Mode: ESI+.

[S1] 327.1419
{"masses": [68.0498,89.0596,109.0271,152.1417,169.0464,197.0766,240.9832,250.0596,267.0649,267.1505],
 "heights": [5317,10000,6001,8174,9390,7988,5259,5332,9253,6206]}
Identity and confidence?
Fragments with one fitting formula: 89.0596 C4H9O2+, 68.0498 C4H6N+. Possible markers: 89.0596 (polyethylene glycol unit). No confident formula. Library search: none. Observed at 902 s.

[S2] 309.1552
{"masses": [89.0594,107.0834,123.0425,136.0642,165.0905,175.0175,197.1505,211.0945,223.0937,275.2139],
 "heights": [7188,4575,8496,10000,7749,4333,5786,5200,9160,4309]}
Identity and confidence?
Fragments with one fitting formula: 89.0594 C4H9O2+. Possible markers: 89.0594 (polyethylene glycol unit). No confident formula. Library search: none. Observed at 904 s.

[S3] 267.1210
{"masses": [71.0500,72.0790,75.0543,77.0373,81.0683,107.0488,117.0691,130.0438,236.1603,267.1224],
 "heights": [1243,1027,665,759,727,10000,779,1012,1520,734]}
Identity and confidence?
Fragments with one fitting formula: 117.0691 C9H9+, 71.0500 C4H7O+. No confident formula. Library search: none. Observed at 904 s.

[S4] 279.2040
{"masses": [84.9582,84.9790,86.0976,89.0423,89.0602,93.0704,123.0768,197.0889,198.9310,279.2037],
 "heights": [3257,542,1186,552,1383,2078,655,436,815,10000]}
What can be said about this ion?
Fragments with one fitting formula: 89.0602 C4H9O2+. Possible markers: 89.0602 (polyethylene glycol unit). No confident formula. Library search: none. Observed at 907 s.

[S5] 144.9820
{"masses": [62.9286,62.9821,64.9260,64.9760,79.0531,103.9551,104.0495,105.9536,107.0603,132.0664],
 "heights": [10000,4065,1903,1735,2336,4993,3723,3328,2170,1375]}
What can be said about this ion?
Reads as inorganic or metal-containing ion. Observed at 907 s.

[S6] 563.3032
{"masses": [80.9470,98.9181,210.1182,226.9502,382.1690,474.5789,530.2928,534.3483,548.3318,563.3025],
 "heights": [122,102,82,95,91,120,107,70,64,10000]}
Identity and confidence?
Composition C25H48NaO12+; not identified further. This ion alone may not settle the call. Observed at 909 s.

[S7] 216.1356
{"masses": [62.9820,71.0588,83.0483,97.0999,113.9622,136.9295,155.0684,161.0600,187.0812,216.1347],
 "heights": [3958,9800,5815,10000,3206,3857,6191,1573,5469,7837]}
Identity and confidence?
Best ion formula, uncertain: C12H19NNaO+. This ion alone may not settle the call. Much of the strong signal is not assigned to this ion. Observed at 909 s.

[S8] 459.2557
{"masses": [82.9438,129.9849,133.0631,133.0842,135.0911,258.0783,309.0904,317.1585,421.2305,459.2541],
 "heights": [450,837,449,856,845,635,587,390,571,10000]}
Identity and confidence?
Fragments with one fitting formula: 135.0911 C8H11N2+. No confident formula. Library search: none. Observed at 910 s.

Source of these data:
Organism: Homo sapiens
Instrument: 6540 Q-TOF LC/MS
Treatment: IL-12/IL-18 plus anti-CD3/CD28
Material: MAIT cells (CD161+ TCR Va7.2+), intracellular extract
Time: 16 h
Data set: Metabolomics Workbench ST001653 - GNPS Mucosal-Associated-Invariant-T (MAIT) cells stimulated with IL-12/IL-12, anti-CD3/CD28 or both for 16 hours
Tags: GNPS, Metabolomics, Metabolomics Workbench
